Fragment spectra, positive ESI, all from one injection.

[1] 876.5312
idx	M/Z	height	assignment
1	73.0654	4	C4H9O+
2	87.0446	20	C4H7O2+
3	89.0602	100	C4H9O2+
4	91.0547	8	C7H7+
5	103.0546	7	C8H7+
6	105.0702	93	C8H9+
7	119.0493	6	C8H7O+
8	121.0650	79	C8H9O+
9	131.0703	4	C6H11O3+
10	131.0858	12	C10H11+
11	133.0861	40	C6H13O3+
12	147.0803	15	C10H11O+
13	149.0955	7	C10H13O+
14	165.0908	4	C10H13O2+
15	177.1119	8	C8H17O4+
16	269.1545	8	C18H21O2+
ID: C44H78NO16+; most likely C44H74O16 as [M+NH4]+. No structure assigned. Confidence 0.75. Eluted at 9.2 min.

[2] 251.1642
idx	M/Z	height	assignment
1	93.0702	4	C7H9+ loss of C8H14O3
2	95.0858	4	C7H11+ loss of C8H12O3
3	98.9846	100
4	107.0860	11	C8H11+ loss of C7H12O3
5	109.1017	6	C8H13+ loss of C7H10O3
6	119.0860	4	C9H11+ loss of C6H12O3
7	121.1012	8	C9H13+ loss of C6H10O3
8	131.0856	7	C10H11+ loss of C5H12O3
9	135.0805	18	C9H11O+ loss of C6H12O2
10	135.1172	6	C10H15+ loss of C5H8O3
11	137.0961	5	C9H13O+ loss of C6H10O2
12	145.1011	8	C11H13+ loss of C4H10O3
13	149.0961	9	C10H13O+ loss of C5H10O2
14	149.1327	8	C11H17+ loss of C4H6O3
15	159.1168	10	C12H15+ loss of C3H8O3
16	163.1120	11	C11H15O+ loss of C4H8O2
17	163.1475	6
18	173.0956	4	C12H13O+ loss of C3H10O2
19	173.1326	13	C13H17+ loss of C2H6O3
20	175.1117	5	C12H15O+ loss of C3H8O2
21	177.0912	5	C11H13O2+ loss of C4H10O
22	177.1273	9	C12H17O+ loss of C3H6O2
23	191.1065	8	C12H15O2+ loss of C3H8O
24	191.1430	27	C13H19O+ loss of C2H4O2
25	201.1273	5	C14H17O+ loss of CH6O2
26	219.1380	17	C14H19O2+ loss of CH4O
27	251.1650	11	precursor
ID: C15H23O3+; most likely C15H22O3 as [M+H]+. No structure assigned. Confidence 0.89. Eluted at 8.8 min.

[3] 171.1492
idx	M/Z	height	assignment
1	55.0550	11	C4H7+ loss of C5H12N2O
2	69.0704	4	C5H9+ loss of C4H10N2O
3	72.0450	83	C3H6NO+ loss of C6H13N
4	83.0860	25	C6H11+ loss of C3H8N2O
5	89.0715	100	C3H9N2O+ loss of C6H10
6	89.9403	6
7	100.1121	4	C6H14N+ loss of C3H5NO
8	111.0446	5
9	128.0622	9
10	129.0699	5
11	130.9665	6
12	142.0775	4
13	143.0857	22
14	148.9769	15
15	156.0933	34
16	171.1493	87	precursor
ID: [M+H]+ of C9H18N2O; best candidate, uncertain: 3-Cyclohexyl-1,1-dimethylurea, CN(C)C(=O)NC1CCCCC1. Confidence 0.54. Eluted at 9.3 min.
Possible structures for C9H18N2O [M+H]+ (probability): 3-Cyclohexyl-1,1-dimethylurea, CN(C)C(=O)NC1CCCCC1, p=54%; other, p=46%

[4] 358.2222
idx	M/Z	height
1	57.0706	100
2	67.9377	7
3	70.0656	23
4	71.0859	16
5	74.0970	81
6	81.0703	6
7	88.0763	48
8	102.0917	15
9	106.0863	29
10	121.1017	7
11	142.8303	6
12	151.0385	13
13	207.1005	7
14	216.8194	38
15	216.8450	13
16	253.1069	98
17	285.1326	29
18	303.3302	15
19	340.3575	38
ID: By mass alone: 121.1017 C9H13+, 106.0863 C4H12NO2+, 102.0917 C5H12NO+, 88.0763 C4H10NO+, 81.0703 C6H9+, 74.0970 C4H12N+, 71.0859 C5H11+, 70.0656 C4H8N+. Eluted at 9.7 min.

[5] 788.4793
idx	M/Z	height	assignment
1	57.9497	5
2	74.0968	17
3	87.0444	12	C4H7O2+
4	89.0602	56	C4H9O2+
5	105.0702	100	C8H9+
6	119.0857	6	C9H11+
7	121.0642	5	C8H9O+
8	131.0859	6	C10H11+
9	132.1104	5
10	133.0862	23	C6H13O3+
11	177.1124	5	C8H17O4+
12	219.2159	18
13	225.1272	13	C16H17O+
14	250.0785	4
15	269.1534	9	C18H21O2+
16	303.3347	5
17	428.4065	4
18	526.5967	4
ID: C40H70NO14+; most likely C40H66O14 as [M+NH4]+. No structure assigned. Confidence 0.76. Eluted at 9.2 min.

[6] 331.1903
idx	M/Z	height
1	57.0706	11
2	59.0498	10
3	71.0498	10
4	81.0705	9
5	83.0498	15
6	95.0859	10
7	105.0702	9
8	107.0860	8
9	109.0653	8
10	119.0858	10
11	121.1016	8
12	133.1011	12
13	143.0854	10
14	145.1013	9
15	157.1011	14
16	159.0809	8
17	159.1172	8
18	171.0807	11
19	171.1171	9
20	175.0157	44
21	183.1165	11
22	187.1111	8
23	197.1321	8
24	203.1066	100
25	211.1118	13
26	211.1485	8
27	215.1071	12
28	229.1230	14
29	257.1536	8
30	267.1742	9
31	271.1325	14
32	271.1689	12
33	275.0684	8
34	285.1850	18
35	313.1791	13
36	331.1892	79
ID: Mass differences fit CH2O2 to 285.1850, C2H4O2 to 271.1689. By mass alone: 171.1171 C13H15+, 159.1172 C12H15+, 145.1013 C11H13+, 143.0854 C11H11+, 133.1011 C10H13+, 121.1016 C9H13+, 119.0858 C9H11+, 109.0653 C7H9O+, 107.0860 C8H11+, 105.0702 C8H9+, 95.0859 C7H11+, 83.0498 C5H7O+, 81.0705 C6H9+. Eluted at 9.1 min.

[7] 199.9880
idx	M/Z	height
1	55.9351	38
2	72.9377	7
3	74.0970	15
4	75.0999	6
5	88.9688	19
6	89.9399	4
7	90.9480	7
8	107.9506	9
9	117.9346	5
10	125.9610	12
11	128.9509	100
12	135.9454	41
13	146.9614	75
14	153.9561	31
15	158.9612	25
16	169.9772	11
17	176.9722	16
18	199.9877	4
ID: Reads as inorganic or metal-containing ion. Confidence 0.80. Eluted at 8.9 min.

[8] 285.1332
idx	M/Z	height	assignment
1	57.0706	100	C4H9+
2	95.0861	4	C7H11+ loss of C7H10O6
3	151.0391	13	C8H7O3+ loss of C6H14O3
4	169.0496	4	C8H9O4+ loss of C6H12O2
5	193.0858	4	C11H13O3+ loss of C3H8O3
6	211.0968	9	C11H15O4+ loss of C3H6O2
7	225.1301	4
8	253.1067	51
ID: C14H21O6+; most likely C14H20O6 as [M+H]+. No structure assigned. Confidence 0.77. Eluted at 9.6 min.

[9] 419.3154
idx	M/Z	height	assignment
1	57.0706	51	C4H9+
2	69.0340	13	C4H5O+
3	69.0701	8	C5H9+
4	71.0861	100	C5H11+
5	74.0970	45
6	81.0704	10	C6H9+
7	85.1017	43	C6H13+
8	93.0704	13	C7H9+
9	95.0494	9	C6H7O+
10	95.0854	18	C7H11+
11	105.0704	9	C8H9+
12	107.0855	8	C8H11+
13	109.0647	12	C7H9O+
14	109.1014	7	C8H13+
15	119.0855	10	C9H11+
16	121.0646	10	C8H9O+
17	121.1011	11	C9H13+
18	123.0801	11	C8H11O+
19	133.1012	11	C10H13+
20	135.0800	11	C9H11O+
21	145.1009	10	C11H13+
22	147.0809	8	C10H11O+
23	149.0235	84	C8H5O3+
24	157.1014	12	C12H13+
25	161.0967	10	C11H13O+
26	165.0916	8	C10H13O2+
27	173.0967	13	C12H13O+
28	183.1185	10
29	189.0900	10
30	189.1279	8	C13H17O+
31	199.1126	7	C14H15O+
32	203.1070	9	C13H15O2+
33	239.1425	7
34	253.1198	8
35	267.1346	7
36	387.1770	8
ID: C26H43O4+; most likely C26H42O4 as [M+H]+. No structure assigned. Likely class: Benzene and substituted derivatives. Confidence 1.00. Eluted at 8.6 min.
Possible structures for C26H42O4 [M+H]+ (probability): Diisononyl phthalate, CC(C)CCCCCCOC(=O)c1ccccc1C(=O)OCCCCCCC(C)C, p=30%; Bis(3,5,5-trimethylhexyl) phthalate, CC(CCOC(=O)c1ccccc1C(=O)OCCC(C)CC(C)(C)C)CC(C)(C)C, p=9%; bis(2,3-dimethylheptan-2-yl) benzene-1,2-dicarboxylate, CCCCC(C)C(C)(C)OC(=O)c1ccccc1C(=O)OC(C)(C)C(C)CCCC, p=5%; Dinonyl phthalate, CCCCCCCCCOC(=O)c1ccccc1C(=O)OCCCCCCCCC, p=4%; other, p=52%

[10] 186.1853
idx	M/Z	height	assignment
1	55.9350	2
2	57.0705	10	C4H9+ loss of C7H15NO
3	69.0704	2	C5H9+ loss of C6H15NO
4	71.0498	2	C4H7O+ loss of C7H17N
5	71.0859	3	C5H11+ loss of C6H13NO
6	74.0606	6	C3H8NO+ loss of C8H16
7	83.0861	1	C6H11+ loss of C5H13NO
8	86.0604	1	C4H8NO+ loss of C7H16
9	88.0762	23	C4H10NO+ loss of C7H14
10	95.0859	1	C7H11+ loss of C4H13NO
11	102.0918	12	C5H12NO+ loss of C6H12
12	105.9351	1
13	116.1074	3	C6H14NO+ loss of C5H10
14	163.9405	1
15	181.9508	1
16	186.1852	100	precursor
ID: [M+H]+ of C11H23NO; probably undecanamide, CCCCCCCCCCC(N)=O or a near isomer. Likely class: Fatty Acyls. Confidence 0.73. Eluted at 9.2 min.
Possible structures for C11H23NO [M+H]+ (probability): undecanamide, CCCCCCCCCCC(N)=O, p=73%; other, p=27%

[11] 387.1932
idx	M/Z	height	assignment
1	55.0550	4	C4H7+
2	57.0706	16	C4H9+
3	71.0498	18	C4H7O+
4	74.0969	6	C4H12N+
5	83.0496	32	C5H7O+
6	91.0547	4	C7H7+
7	101.0599	11	C5H9O2+
8	175.0155	100
9	217.1740	13
10	227.0471	4
11	231.0789	14
12	275.0681	17
13	331.1305	93	C17H19N2O5+ loss of C4H8
ID: Best ion formula, uncertain: C21H27N2O5+. Confidence 0.75. Eluted at 9.1 min.

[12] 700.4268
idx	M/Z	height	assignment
1	74.0971	12
2	87.0444	10	C4H7O2+
3	89.0602	65	C4H9O2+
4	105.0703	100	C8H9+
5	121.0651	10	C8H9O+
6	131.0856	5	C10H11+
7	133.0862	27	C6H13O3+
8	177.1120	4	C8H17O4+
9	225.1269	18
10	269.1530	13
ID: C36H62NO12+; most likely C36H58O12 as [M+NH4]+. No structure assigned. Confidence 0.82. Eluted at 9.2 min.
Possible structures for C36H58O12 [M+NH4]+ (probability): CC(c1ccccc1)c1ccc(OCCOCCOCCOCCOCCOCCOCCOCCOCCOCCOCCO)cc1 (in silico), p=9%; OCCOCCOCCOCCOCCOCCOCCOCCOCCOCCOCCOc1ccc(CCc2ccccc2)cc1 (in silico), p=4%; other, p=87%

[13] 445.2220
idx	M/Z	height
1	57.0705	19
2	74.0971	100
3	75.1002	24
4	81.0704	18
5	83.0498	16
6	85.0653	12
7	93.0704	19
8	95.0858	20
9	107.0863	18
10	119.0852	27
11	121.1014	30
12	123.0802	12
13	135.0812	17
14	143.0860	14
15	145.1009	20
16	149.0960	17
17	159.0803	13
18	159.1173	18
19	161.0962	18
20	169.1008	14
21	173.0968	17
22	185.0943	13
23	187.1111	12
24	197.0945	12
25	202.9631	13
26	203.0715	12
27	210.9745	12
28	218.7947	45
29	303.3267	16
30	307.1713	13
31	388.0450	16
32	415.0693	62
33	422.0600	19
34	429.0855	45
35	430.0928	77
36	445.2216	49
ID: Best ion formula, uncertain: C25H33O7+. Eluted at 9.0 min.

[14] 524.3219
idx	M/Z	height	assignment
1	57.0705	9	C4H9+
2	74.0970	100
3	87.0443	7	C4H7O2+
4	89.0602	54
5	91.0545	5	C7H7+
6	105.0702	67	C8H9+
7	119.0855	5	C9H11+
8	121.0650	54	C8H9O+
9	131.0855	7	C10H11+
10	133.0862	28
11	133.0977	4
12	147.0800	9	C10H11O+
13	165.0909	11	C10H13O2+
14	177.1121	5
15	269.1530	5
16	303.3172	5
ID: Best ion formula, uncertain: C28H46NO8+. Confidence 0.84. Eluted at 9.3 min.

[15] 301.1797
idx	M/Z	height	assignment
1	69.0706	11	C5H9+
2	81.0704	14	C6H9+
3	95.0858	11	C7H11+
4	107.0859	10	C8H11+ loss of C11H14O3
5	119.0857	13	C9H11+ loss of C10H14O3
6	131.0863	10	C10H11+ loss of C9H14O3
7	133.1013	10	C10H13+ loss of C9H12O3
8	143.0856	14	C11H11+ loss of C8H14O3
9	145.1012	11	C11H13+ loss of C8H12O3
10	157.1015	15	C12H13+ loss of C7H12O3
11	159.0807	11	C11H11O+ loss of C8H14O2
12	159.1171	10	C12H15+ loss of C7H10O3
13	169.1005	10
14	171.1168	15	C13H15+ loss of C6H10O3
15	173.0961	13	C12H13O+ loss of C7H12O2
16	181.1013	10	C14H13+ loss of C5H12O3
17	185.0958	13	C13H13O+ loss of C6H12O2
18	185.1328	10	C14H17+ loss of C5H8O3
19	187.1124	9	C13H15O+ loss of C6H10O2
20	195.1168	15	C15H15+ loss of C4H10O3
21	197.1319	9
22	199.1119	23	C14H15O+ loss of C5H10O2
23	213.0906	15	C14H13O2+ loss of C5H12O
24	213.1277	19	C15H17O+ loss of C4H8O2
25	223.1107	10
26	223.1472	11
27	227.1067	13	C15H15O2+ loss of C4H10O
28	227.1424	15
29	240.2322	100
30	241.0850	11
31	241.1227	21	C16H17O2+ loss of C3H8O
32	241.1585	14	C17H21O+ loss of C2H4O2
33	255.1374	9
34	255.1741	21	C18H23O+ loss of CH2O2
35	283.1696	19	C19H23O2+ loss of H2O
36	301.1800	49	precursor
ID: The ion is C19H25O3+. Confidence 1.00. Eluted at 8.9 min.

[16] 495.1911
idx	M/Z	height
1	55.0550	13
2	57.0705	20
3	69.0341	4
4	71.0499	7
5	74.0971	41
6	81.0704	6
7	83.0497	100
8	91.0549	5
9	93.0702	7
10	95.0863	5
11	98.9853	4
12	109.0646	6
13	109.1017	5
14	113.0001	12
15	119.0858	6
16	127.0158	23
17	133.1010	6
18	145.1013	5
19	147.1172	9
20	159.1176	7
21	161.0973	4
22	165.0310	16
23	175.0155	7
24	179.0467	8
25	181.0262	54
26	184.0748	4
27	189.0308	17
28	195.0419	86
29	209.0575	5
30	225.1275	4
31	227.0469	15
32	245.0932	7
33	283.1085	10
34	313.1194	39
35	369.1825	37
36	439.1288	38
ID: Reads as metal adduct ion. A better scan would help confirm this. Confidence 0.70. Eluted at 9.4 min.

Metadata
Source given for the study: environmental samples
MS platform: Q Exactive HF
Preparation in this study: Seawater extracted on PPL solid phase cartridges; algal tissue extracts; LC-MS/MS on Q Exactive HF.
Sample metadata: water position: Benthos; setting: kelp forest site 2; material: seawater dissolved organic matter; extract: PPL solid phase extraction
Study: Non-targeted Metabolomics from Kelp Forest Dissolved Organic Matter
